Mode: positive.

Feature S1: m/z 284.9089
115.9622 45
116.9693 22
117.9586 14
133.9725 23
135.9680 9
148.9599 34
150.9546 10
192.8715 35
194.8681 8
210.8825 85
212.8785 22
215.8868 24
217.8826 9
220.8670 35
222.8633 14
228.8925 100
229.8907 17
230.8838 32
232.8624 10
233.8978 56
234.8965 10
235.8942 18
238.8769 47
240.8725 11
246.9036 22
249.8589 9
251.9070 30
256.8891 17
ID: Reads as inorganic or metal-containing ion. Elutes at 627 s.

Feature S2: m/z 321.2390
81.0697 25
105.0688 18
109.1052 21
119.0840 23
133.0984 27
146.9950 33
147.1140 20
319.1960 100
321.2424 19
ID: Fragments with one fitting formula: 105.0688 C8H9+, 81.0697 C6H9+. Elutes at 484 s.

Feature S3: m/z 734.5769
252.2676 3
264.2675 14 C18H34N+
265.2511 9 C18H33O+
270.2790 2
272.2589 12
282.2782 50 C18H36NO+
283.2810 8
284.2804 2
300.2892 21 C18H38NO2+
301.2896 4
314.2670 6 C18H36NO3+
318.3008 5
506.4961 3
518.4972 6
536.5080 18
537.5100 11
554.5140 100 C34H68NO4+ (C6H12O6 lost)
555.5177 33
556.5269 7 C34H70NO4+ (C6H10O6 lost)
572.5277 40
573.5280 17
574.5310 5
ID: Ion C40H80NO10+, likely [M+H]+ of C40H79NO10; structure open. Class: Sphingolipids. A better scan would help confirm this. Elutes at 564 s.

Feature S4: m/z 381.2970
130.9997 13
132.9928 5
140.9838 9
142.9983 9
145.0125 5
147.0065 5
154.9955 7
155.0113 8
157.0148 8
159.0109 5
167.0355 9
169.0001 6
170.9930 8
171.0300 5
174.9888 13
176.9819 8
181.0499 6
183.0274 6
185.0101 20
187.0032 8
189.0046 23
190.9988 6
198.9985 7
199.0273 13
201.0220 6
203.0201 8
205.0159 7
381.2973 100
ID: Composition C21H42NaO4+; not identified further. Another ion of the same compound would help confirm this. Elutes at 511 s.

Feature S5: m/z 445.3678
69.0698 7 C5H9+
135.1137 5
149.0934 10
164.0858 10
165.0893 100 C10H13O2+
166.0939 21
177.0909 13 C11H13O2+
177.1211 5
191.1044 15 C12H15O2+
203.1060 8 C13H15O2+
205.1200 15 C13H17O2+
206.1220 5
219.1410 8
427.3578 12
428.3654 27
429.3738 16
ID: Composition C29H49O3+; not identified further. Class: Prenol lipids. A better scan would help confirm this. Elutes at 538 s.
Chance of each structure for C29H48O3 [M+H]+: 0.07 Cc1c(C)c2c(c(C)c1O)CC(=O)C(C)(CCCC(C)CCCC(C)CCCC(C)C)O2; 0.05 Cc1c(C)c2c(c(C)c1O)CCC(C)(CCCC(C)CCCC(C)CCCC(C)C=O)O2 (in silico); 0.88 something else

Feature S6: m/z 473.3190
249.0637 24 C13H14O3P+
305.1283 59 C17H22O3P+ (C12H24 lost)
306.1366 12
361.1935 100
362.1968 35
417.2578 19
418.2609 6
471.3729 5
ID: Ion C29H46O3P+, likely [M+H]+ of C29H45O3P; structure open. Class: Benzene and substituted derivatives. Elutes at 559 s.
Chance of each structure for C29H45O3P [M+H]+: 0.25 CC(C)(C)c1ccc(OP(C)(=O)Oc2ccc(C(C)(C)C)cc2C(C)(C)C)c(C(C)(C)C)c1; 0.14 bis(2,4-ditert-butylphenyl) methyl phosphite, COP(Oc1ccc(C(C)(C)C)cc1C(C)(C)C)Oc1ccc(C(C)(C)C)cc1C(C)(C)C; 0.11 Cc1cc(C(C)(C)C)c(OP(O)Oc2ccc(C(C)(C)C)cc2C(C)(C)C)c(C(C)(C)C)c1; 0.50 something else

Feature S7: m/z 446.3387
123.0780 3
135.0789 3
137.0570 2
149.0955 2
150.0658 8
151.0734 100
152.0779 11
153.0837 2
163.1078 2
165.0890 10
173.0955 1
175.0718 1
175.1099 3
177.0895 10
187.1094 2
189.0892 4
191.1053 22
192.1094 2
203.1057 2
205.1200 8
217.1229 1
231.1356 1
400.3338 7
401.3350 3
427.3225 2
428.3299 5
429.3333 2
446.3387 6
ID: Formula candidates: C26H44N3O3+ (79% of fragment height). Top candidate: [M+H]+ of C26H43N3O3. If C26H44N3O3+: fragment formulas: 205.1200 C13H17O2+, 191.1053 C12H15O2+, 189.0892 C12H13O2+, 177.0895 C11H13O2+, 165.0890 C10H13O2+, 151.0734 C9H11O2+, 150.0658 C7H8N3O+. Elutes at 506 s.

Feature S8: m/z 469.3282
155.0106 10
172.0486 24
173.0562 15 C9H10NaO2+
183.0403 9 C10H8NaO2+
187.0345 22 C9H8NaO3+
213.0937 5
319.2596 41
320.2646 7
341.3030 24 C21H41O3+ (C7H5NaO lost)
342.3046 5
467.3097 12
469.3271 100 precursor
ID: Ion C28H46NaO4+, likely [M+Na]+ of C28H46O4; structure open. Class: Prenol lipids. Another ion of the same compound would help confirm this. Elutes at 506 s.

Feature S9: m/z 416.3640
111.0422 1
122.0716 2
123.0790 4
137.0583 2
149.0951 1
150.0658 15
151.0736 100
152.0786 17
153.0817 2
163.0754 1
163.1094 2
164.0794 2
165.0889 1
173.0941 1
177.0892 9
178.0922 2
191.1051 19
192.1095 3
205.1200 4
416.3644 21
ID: Formula candidates: C26H46N3O+ (78% of fragment height). Elutes at 623 s.

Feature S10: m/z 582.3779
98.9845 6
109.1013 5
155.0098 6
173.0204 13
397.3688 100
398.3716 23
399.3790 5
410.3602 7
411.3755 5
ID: Composition C28H57NO9P+; not identified further. Elutes at 508 s.

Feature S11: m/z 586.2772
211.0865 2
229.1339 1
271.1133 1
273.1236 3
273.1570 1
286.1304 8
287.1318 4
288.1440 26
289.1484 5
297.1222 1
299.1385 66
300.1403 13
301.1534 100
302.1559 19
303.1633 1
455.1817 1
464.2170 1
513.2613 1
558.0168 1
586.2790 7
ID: Formula candidates: C28H45NO10P+ (98% of fragment height). Elutes at 546 s.

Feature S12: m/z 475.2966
165.0905 8
251.0462 100
252.0460 12
307.1067 95 C16H20O4P+ (C12H24 lost)
308.1110 28
339.2234 6
363.1706 96 C20H28O4P+ (C8H16 lost)
364.1746 28
419.2300 7 C24H36O4P+ (C4H8 lost)
420.2382 4
473.3382 4
ID: Ion C28H44O4P+, likely [M+H]+ of C28H43O4P; structure open. Class: Organic phosphoric acids and derivatives. Elutes at 479 s.
Chance of each structure for C28H43O4P [M+H]+: 0.30 bis(2,4-ditert-butylphenyl) hydrogen phosphate, CC(C)(C)c1ccc(OP(=O)(O)Oc2ccc(C(C)(C)C)cc2C(C)(C)C)c(C(C)(C)C)c1; 0.07 bis(2,6-ditert-butylphenyl) hydrogen phosphate, CC(C)(C)c1cccc(C(C)(C)C)c1OP(=O)(O)Oc1c(C(C)(C)C)cccc1C(C)(C)C; 0.04 CC(C)(C)CC(C)(C)c1ccc(OP(=O)(O)Oc2ccc(C(C)(C)CC(C)(C)C)cc2)cc1; 0.03 bis(3,5-ditert-butylphenyl) hydrogen phosphate, CC(C)(C)c1cc(OP(=O)(O)Oc2cc(C(C)(C)C)cc(C(C)(C)C)c2)cc(C(C)(C)C)c1; 0.56 something else

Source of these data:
Organism or sample type: Mus musculus
Acquired on: impact
Method: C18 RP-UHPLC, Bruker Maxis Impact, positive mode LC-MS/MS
